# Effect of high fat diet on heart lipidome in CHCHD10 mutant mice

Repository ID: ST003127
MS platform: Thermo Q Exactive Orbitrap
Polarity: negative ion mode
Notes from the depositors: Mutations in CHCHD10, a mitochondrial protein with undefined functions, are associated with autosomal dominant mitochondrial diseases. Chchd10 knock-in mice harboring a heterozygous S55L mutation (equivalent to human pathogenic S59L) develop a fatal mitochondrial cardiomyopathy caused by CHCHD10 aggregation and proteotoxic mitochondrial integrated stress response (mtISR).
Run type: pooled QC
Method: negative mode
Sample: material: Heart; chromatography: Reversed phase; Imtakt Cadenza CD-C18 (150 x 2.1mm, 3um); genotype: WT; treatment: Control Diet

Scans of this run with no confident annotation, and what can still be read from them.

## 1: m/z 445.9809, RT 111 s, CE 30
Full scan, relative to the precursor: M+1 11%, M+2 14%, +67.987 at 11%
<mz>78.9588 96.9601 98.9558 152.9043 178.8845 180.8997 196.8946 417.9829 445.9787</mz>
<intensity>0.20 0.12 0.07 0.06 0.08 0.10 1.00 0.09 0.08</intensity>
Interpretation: Likely inorganic or metal-containing ion. Confidence 0.80.

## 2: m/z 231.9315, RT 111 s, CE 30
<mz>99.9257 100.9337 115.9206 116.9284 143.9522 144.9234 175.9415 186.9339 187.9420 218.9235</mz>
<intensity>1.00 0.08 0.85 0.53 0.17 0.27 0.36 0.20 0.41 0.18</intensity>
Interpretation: Likely inorganic or metal-containing ion. Confidence 0.80.

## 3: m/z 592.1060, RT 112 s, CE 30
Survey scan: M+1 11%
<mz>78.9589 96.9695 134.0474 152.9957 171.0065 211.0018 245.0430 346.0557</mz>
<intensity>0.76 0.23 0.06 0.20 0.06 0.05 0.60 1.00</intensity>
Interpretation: No confident formula. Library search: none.

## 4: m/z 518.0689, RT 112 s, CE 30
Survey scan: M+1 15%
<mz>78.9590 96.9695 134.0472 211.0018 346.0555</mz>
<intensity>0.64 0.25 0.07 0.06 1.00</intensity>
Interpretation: No confident formula. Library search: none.

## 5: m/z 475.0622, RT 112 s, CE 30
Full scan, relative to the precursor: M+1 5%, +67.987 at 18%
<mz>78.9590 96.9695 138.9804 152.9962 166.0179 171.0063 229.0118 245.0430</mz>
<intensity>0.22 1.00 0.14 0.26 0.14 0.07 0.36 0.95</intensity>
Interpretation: Formula candidates: C12H21N4O12P2- 0.27. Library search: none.

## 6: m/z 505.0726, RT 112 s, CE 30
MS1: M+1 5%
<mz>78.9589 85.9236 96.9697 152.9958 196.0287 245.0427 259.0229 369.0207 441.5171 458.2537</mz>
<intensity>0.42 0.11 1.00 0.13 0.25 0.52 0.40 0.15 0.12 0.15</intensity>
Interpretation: Tentative composition C13H23N4O13P2-. This ion alone may not settle the call. Confidence 0.54.
Peak assignments: m/z 78.9589 O3P-; m/z 96.9697 H2O4P-; m/z 152.9958 C3H6O5P-; m/z 245.0427 C6H14O8P-; m/z 369.0207 C5H15N4O11P2-

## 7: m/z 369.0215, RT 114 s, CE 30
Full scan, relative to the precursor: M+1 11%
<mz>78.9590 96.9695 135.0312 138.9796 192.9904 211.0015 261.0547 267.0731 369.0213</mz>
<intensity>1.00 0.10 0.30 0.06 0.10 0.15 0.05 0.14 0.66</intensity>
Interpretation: [M+Na-2H]- of C10H13N4O8P, probably Inosine-5'-monophosphate, O=c1nc[nH]c2c1ncn2C1OC(COP(=O)(O)O)C(O)C1O. Class: Purine nucleotides. This ion alone may not settle the call. Confidence 0.85.
Peak assignments: m/z 78.9590 O3P- metaphosphate; m/z 96.9695 H2O4P- dihydrogen phosphate; m/z 211.0015 C5H8O7P- (*C1OC(COP(=O)(O)O)C(O)C1O); m/z 267.0731 C10H11N4O5- (*OCC1OC(n2cnc3c(=O)nc[nH]c32)C(O)C1O); m/z 369.0213 C10H11N4NaO8P- precursor

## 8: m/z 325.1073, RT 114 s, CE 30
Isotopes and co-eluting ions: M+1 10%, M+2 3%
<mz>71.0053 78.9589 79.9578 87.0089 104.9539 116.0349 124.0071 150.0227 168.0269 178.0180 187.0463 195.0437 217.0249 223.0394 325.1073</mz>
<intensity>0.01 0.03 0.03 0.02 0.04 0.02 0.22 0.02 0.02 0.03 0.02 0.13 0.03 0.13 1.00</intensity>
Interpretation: [M-H]- of C11H22N2O7S, probably CC(C)(CO)C(O)C(=O)NCCC(=O)NCCS(=O)(=O)O. Class: Carboxylic acids and derivatives. Confidence 0.75.
Possible structures for C11H22N2O7S [M-H]- (probability): 0.75 CC(C)(CO)C(O)C(=O)NCCC(=O)NCCS(=O)(=O)O; 0.25 something else
Peak assignments: m/z 87.0089 C3H3O3-; m/z 116.0349 C4H6NO3-; m/z 124.0071 C2H6NO3S- taurine; m/z 150.0227 C4H8NO3S-; m/z 178.0180 C5H8NO4S- (*CCC(=O)NCCS(=O)(=O)O); m/z 195.0437 C5H11N2O4S- (*NCCC(=O)NCCS(=O)(=O)O); m/z 223.0394 C6H11N2O5S- (*C(=O)NCCC(=O)NCCS(=O)(=O)O); m/z 325.1073 C11H21N2O7S- precursor

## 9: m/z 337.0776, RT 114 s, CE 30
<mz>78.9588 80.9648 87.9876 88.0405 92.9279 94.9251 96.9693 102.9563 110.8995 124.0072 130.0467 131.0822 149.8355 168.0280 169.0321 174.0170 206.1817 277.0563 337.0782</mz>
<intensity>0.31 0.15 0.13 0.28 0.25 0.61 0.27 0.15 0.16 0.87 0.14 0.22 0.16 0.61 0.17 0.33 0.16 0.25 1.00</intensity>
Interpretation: Tentative composition C12H17O11-. Some main peaks are unassigned, so the spectrum may be mixed.

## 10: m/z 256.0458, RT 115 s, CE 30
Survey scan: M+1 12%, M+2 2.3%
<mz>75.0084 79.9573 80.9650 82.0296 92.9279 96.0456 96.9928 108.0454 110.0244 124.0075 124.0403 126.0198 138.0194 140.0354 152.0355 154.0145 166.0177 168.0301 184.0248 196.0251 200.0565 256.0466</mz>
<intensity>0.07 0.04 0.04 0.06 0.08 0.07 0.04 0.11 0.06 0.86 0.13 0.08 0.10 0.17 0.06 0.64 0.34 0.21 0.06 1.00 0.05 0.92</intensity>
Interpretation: Neutral losses: C2H4O2 to 196.0251. No confident formula. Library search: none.

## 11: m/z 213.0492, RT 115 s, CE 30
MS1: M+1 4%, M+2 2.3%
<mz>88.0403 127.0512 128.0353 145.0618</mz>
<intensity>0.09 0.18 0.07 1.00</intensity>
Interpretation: No confident formula. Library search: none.

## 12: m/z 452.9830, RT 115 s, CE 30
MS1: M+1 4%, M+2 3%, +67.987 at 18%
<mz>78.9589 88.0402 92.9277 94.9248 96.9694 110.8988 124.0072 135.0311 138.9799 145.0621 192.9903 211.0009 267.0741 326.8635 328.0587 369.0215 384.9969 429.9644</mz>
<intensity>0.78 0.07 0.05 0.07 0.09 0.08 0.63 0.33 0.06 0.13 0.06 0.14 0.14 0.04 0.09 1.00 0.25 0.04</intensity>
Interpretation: No confident formula. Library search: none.

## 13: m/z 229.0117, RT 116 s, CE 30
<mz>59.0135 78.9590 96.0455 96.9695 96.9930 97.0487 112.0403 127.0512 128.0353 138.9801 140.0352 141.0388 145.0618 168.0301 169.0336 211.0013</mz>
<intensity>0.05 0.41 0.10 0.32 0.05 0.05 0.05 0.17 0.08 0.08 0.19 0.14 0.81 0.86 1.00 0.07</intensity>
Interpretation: Ion C5H10O8P-, likely [M-H]- of C5H11O8P; structure open. Some main peaks are unassigned, so the spectrum may be mixed. The spectrum may be mixed.

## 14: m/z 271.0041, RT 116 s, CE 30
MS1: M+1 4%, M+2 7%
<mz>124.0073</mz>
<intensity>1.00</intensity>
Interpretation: Tentative composition C4H12N2NaO6S2-. This ion alone may not settle the call. Confidence 0.87.
Peak assignments: m/z 124.0073 C2H6NO3S-

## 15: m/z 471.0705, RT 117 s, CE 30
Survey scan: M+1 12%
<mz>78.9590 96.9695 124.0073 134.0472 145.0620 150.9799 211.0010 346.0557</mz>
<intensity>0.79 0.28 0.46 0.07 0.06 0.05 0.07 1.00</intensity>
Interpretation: No confident formula. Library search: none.

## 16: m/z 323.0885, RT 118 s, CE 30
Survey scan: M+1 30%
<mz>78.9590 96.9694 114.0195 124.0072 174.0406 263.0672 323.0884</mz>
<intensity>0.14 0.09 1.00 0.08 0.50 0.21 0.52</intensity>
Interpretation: Neutral losses: C2H4O2 to 263.0672. Formula candidates: C14H15N2O7- 0.85. The first would be C14H16N2O7 as [M-H]-. Under C14H15N2O7-: fragments: 263.0672 C12H11N2O5-, 174.0406 C6H8NO5-, 114.0195 C4H4NO3-. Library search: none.

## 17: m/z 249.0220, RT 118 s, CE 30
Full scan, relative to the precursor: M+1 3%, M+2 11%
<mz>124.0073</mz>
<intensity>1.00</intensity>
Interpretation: Tentative composition C4H13N2O6S2-. Confidence 0.89.
Peak assignments: m/z 124.0073 C2H6NO3S-

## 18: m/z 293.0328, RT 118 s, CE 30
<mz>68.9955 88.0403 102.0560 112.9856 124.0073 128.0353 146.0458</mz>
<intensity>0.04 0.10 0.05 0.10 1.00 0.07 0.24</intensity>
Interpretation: No confident formula. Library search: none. The spectrum may be mixed.

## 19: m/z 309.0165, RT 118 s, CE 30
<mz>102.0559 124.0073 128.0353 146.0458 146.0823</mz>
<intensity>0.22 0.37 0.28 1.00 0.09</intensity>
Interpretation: No confident formula. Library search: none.
